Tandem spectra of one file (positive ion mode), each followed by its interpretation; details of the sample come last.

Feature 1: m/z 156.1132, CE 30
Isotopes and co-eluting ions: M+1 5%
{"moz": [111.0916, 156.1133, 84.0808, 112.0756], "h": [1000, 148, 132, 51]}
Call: C7H14N3O+; most likely C7H13N3O as [M+H]+. No structure assigned. Class: Carboxylic acids and derivatives. (p = 0.71). Elutes at 11.9 min.
Fragment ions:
m/z 156.1133 C7H14N3O+ precursor
m/z 112.0756 C6H10NO+ (loss of CH4N2)
m/z 111.0916 C6H11N2+ (loss of CH3NO)
m/z 84.0808 C5H10N+ (loss of C2H4N2O)

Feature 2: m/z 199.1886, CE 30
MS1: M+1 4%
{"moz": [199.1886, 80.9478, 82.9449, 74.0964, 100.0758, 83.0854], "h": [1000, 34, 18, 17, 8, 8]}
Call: Fragments with one fitting formula: 74.0964 C4H12N+. Elutes at 11.9 min.

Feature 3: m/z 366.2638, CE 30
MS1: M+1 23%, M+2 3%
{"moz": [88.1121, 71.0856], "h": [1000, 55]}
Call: Tentative composition C21H36NO4+. (p = 0.90). Elutes at 11.9 min.
Fragment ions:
m/z 88.1121 C5H14N+
m/z 71.0856 C5H11+

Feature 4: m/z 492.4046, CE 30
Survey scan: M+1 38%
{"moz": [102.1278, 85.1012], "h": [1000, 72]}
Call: Tentative composition C30H54NO4+. (p = 0.69). Elutes at 11.9 min.
Fragment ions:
m/z 102.1278 C6H16N+
m/z 85.1012 C6H13+

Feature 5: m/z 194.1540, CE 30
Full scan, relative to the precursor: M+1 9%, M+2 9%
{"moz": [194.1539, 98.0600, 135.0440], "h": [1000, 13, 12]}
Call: Tentative composition C12H20NO+. (p = 0.63). Elutes at 11.9 min.
Fragment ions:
m/z 194.1539 C12H20NO+ precursor
m/z 98.0600 C5H8NO+ (loss of C7H12)

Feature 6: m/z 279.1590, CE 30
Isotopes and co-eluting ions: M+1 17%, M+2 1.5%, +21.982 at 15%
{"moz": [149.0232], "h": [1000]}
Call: Tentatively Dibutyl phthalate, CCCCOC(=O)c1ccccc1C(=O)OCCCC or a related isomer (C16H22O4, [M+H]+). Class: Benzene and substituted derivatives. (p = 0.57). Elutes at 11.9 min.
Fragment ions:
m/z 149.0232 C8H5O3+ (loss of C8H18O)
Possible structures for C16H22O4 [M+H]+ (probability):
Dibutyl phthalate, CCCCOC(=O)c1ccccc1C(=O)OCCCC, p=0.44
Diisobutyl phthalate, CC(C)COC(=O)c1ccccc1C(=O)OCC(C)C, p=0.05
Octyl hydrogen phthalate, CCCCCCCCOC(=O)c1ccccc1C(=O)O, p=0.05
other, p=0.46

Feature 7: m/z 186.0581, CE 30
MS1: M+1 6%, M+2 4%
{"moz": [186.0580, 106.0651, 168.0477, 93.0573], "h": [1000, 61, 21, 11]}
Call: Tentative composition C8H12NO2S+. This spectrum alone may not be enough to confirm it. (p = 0.81). Elutes at 11.9 min.
Fragment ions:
m/z 186.0580 C8H12NO2S+ precursor
m/z 168.0477 C8H10NOS+ (loss of H2O)
m/z 106.0651 C7H8N+ (loss of CH4O2S)
m/z 93.0573 C6H7N+•

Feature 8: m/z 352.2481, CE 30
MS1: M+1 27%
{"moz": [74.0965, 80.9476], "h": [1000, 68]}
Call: Tentative composition C20H34NO4+. (p = 0.63). Elutes at 11.9 min.
Fragment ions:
m/z 74.0965 C4H12N+

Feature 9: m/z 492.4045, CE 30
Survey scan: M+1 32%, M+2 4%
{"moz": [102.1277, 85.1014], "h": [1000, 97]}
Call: Tentative composition C30H54NO4+. (p = 0.84). Elutes at 11.9 min.
Fragment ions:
m/z 102.1277 C6H16N+
m/z 85.1014 C6H13+

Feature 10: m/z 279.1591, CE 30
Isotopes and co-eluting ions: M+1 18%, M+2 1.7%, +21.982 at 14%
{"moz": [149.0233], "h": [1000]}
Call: Tentatively Dibutyl phthalate, CCCCOC(=O)c1ccccc1C(=O)OCCCC or a related isomer (C16H22O4, [M+H]+). Class: Benzene and substituted derivatives. (p = 0.59). Elutes at 11.9 min.
Fragment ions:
m/z 149.0233 C8H5O3+ (loss of C8H18O)
Possible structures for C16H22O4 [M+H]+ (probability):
Dibutyl phthalate, CCCCOC(=O)c1ccccc1C(=O)OCCCC, p=0.44
Diisobutyl phthalate, CC(C)COC(=O)c1ccccc1C(=O)OCC(C)C, p=0.07
Octyl hydrogen phthalate, CCCCCCCCOC(=O)c1ccccc1C(=O)O, p=0.05
other, p=0.44

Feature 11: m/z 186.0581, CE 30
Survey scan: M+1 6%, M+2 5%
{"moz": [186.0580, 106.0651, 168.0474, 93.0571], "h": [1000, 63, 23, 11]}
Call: Tentative composition C8H12NO2S+. This spectrum alone may not be enough to confirm it. (p = 0.77). Elutes at 11.9 min.
Fragment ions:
m/z 186.0580 C8H12NO2S+ precursor
m/z 168.0474 C8H10NOS+ (loss of H2O)
m/z 106.0651 C7H8N+ (loss of CH4O2S)
m/z 93.0571 C6H7N+•

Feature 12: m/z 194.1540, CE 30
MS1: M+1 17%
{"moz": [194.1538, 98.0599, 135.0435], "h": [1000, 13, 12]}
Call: Tentative composition C12H20NO+. (p = 0.63). Elutes at 11.9 min.
Fragment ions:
m/z 194.1538 C12H20NO+ precursor
m/z 98.0599 C5H8NO+ (loss of C7H12)

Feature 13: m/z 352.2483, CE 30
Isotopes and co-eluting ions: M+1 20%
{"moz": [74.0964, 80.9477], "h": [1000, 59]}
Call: Tentative composition C20H34NO4+. (p = 0.63). Elutes at 11.9 min.
Fragment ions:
m/z 74.0964 C4H12N+

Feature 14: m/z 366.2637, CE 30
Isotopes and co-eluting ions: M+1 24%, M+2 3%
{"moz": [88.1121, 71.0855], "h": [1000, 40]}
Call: Tentative composition C21H36NO4+. (p = 0.90). Elutes at 12.0 min.
Fragment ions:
m/z 88.1121 C5H14N+

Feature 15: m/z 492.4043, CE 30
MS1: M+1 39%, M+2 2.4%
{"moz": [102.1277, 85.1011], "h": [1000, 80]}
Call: Tentative composition C30H54NO4+. (p = 0.82). Elutes at 12.0 min.
Fragment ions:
m/z 102.1277 C6H16N+
m/z 85.1011 C6H13+

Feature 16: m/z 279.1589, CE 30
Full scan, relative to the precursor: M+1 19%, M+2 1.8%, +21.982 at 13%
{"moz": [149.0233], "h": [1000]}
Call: Tentatively Dibutyl phthalate, CCCCOC(=O)c1ccccc1C(=O)OCCCC or a related isomer (C16H22O4, [M+H]+). Class: Benzene and substituted derivatives. (p = 0.60). Elutes at 12.0 min.
Fragment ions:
m/z 149.0233 C8H5O3+ (loss of C8H18O)
Possible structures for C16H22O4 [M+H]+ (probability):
Dibutyl phthalate, CCCCOC(=O)c1ccccc1C(=O)OCCCC, p=0.44
Diisobutyl phthalate, CC(C)COC(=O)c1ccccc1C(=O)OCC(C)C, p=0.06
Octyl hydrogen phthalate, CCCCCCCCOC(=O)c1ccccc1C(=O)O, p=0.05
other, p=0.45

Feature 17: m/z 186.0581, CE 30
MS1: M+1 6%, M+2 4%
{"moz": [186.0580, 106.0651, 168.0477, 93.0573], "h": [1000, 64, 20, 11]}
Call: Tentative composition C8H12NO2S+. This spectrum alone may not be enough to confirm it. (p = 0.82). Elutes at 12.0 min.
Fragment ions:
m/z 186.0580 C8H12NO2S+ precursor
m/z 168.0477 C8H10NOS+ (loss of H2O)
m/z 106.0651 C7H8N+ (loss of CH4O2S)
m/z 93.0573 C6H7N+•

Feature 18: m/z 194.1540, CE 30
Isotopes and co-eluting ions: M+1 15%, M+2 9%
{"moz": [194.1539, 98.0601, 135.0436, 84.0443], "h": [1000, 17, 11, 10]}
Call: The ion is C12H20NO+. A better scan would help confirm this. (p = 0.97). Elutes at 12.0 min.
Fragment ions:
m/z 194.1539 C12H20NO+ precursor
m/z 98.0601 C5H8NO+ (loss of C7H12)
m/z 84.0443 C4H6NO+ (loss of C8H14)

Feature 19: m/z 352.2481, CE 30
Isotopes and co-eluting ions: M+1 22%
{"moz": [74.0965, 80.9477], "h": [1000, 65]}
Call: Tentative composition C20H34NO4+. (p = 0.72). Elutes at 12.0 min.
Fragment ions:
m/z 74.0965 C4H12N+

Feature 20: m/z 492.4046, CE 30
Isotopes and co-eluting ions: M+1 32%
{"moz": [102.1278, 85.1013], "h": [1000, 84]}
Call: Tentative composition C30H54NO4+. (p = 0.69). Elutes at 12.0 min.
Fragment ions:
m/z 102.1278 C6H16N+
m/z 85.1013 C6H13+

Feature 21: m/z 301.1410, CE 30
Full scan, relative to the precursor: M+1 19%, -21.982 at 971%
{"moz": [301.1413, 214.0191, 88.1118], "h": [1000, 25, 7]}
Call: Tentative composition C16H22NaO4+. A better scan would help confirm this. Elutes at 12.0 min.

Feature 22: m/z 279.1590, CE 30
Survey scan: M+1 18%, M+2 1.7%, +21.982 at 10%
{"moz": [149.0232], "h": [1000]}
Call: Tentatively Dibutyl phthalate, CCCCOC(=O)c1ccccc1C(=O)OCCCC or a related isomer (C16H22O4, [M+H]+). Class: Benzene and substituted derivatives. (p = 0.57). Elutes at 12.0 min.
Fragment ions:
m/z 149.0232 C8H5O3+ (loss of C8H18O)
Possible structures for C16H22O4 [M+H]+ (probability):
Dibutyl phthalate, CCCCOC(=O)c1ccccc1C(=O)OCCCC, p=0.44
Diisobutyl phthalate, CC(C)COC(=O)c1ccccc1C(=O)OCC(C)C, p=0.06
Octyl hydrogen phthalate, CCCCCCCCOC(=O)c1ccccc1C(=O)O, p=0.05
other, p=0.45

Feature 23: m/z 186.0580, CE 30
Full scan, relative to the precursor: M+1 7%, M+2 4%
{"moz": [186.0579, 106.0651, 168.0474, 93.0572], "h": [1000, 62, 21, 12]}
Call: Tentative composition C8H12NO2S+. This spectrum alone may not be enough to confirm it. (p = 0.71). Elutes at 12.0 min.
Fragment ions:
m/z 186.0579 C8H12NO2S+ precursor
m/z 168.0474 C8H10NOS+ (loss of H2O)
m/z 106.0651 C7H8N+ (loss of CH4O2S)
m/z 93.0572 C6H7N+•

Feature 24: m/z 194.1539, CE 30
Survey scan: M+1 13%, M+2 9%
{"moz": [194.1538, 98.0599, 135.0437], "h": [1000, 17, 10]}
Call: Tentative composition C12H20NO+. (p = 0.63). Elutes at 12.0 min.
Fragment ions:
m/z 194.1538 C12H20NO+ precursor
m/z 98.0599 C5H8NO+ (loss of C7H12)

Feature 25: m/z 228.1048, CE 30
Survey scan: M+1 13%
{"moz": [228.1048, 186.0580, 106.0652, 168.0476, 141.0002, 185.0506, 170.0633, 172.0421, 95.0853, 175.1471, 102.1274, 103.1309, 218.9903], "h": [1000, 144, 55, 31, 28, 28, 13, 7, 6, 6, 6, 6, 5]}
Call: Precursor loses C3H6 to 186.0580. Ranked ion formulas (unconfirmed): C11H18NO2S+, score 0.56. If right, neutral C11H17NO2S, [M+H]+. If C11H18NO2S+: fragments: 186.0580 C8H12NO2S+, 172.0421 C7H10NO2S+, 170.0633 C8H12NOS+, 168.0476 C8H10NOS+, 141.0002 C6H5O2S+, 106.0652 C7H8N+, 95.0853 C7H11+. Elutes at 12.0 min.

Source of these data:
Organism or sample type: Homo sapiens
Mass spectrometer: Thermo Q Exactive HF hybrid Orbitrap
This injection: treatment: fatty acid supplementation; time: 6 days; mass range: lowmz; genotype: HADHA knockout; material: iPSC-derived cardiomyocytes; method: reversed phase C18, positive mode
Study: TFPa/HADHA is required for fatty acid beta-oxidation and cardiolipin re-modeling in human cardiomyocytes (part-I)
